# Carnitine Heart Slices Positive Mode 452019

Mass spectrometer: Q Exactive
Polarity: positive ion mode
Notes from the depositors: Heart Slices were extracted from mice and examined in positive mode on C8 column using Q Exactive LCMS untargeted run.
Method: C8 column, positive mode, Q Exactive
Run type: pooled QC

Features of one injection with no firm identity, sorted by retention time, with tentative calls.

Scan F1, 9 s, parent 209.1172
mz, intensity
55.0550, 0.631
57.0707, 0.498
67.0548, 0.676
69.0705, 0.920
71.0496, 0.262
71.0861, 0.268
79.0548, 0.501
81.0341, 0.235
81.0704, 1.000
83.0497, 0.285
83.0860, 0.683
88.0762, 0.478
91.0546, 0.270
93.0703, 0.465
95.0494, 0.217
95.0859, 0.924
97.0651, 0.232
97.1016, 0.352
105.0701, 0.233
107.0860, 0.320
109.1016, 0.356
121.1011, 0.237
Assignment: Low-mass fragments fit 95.0859 C7H11+, 81.0704 C6H9+, 69.0705 C5H9+. Formula: undetermined. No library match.

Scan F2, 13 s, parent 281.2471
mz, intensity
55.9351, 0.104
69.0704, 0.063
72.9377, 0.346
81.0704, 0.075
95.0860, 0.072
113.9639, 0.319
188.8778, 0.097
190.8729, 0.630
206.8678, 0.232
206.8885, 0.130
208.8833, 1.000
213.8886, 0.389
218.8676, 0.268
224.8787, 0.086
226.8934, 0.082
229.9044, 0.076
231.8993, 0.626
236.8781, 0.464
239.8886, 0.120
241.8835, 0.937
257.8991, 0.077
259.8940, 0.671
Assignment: Best ion formula, uncertain: C18H33O2+. Much of the strong signal is not assigned to this ion.

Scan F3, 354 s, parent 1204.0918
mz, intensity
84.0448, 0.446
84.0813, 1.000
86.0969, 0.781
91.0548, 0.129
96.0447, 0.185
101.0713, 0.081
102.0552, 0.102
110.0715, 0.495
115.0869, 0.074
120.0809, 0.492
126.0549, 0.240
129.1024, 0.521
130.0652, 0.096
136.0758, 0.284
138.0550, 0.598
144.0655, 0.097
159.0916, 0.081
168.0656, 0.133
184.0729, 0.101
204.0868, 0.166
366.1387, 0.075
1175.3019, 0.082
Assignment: Low-mass fragments fit 110.0715 C5H8N3+, 86.0969 C5H12N+, 84.0813 C5H10N+. Formula: undetermined. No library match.
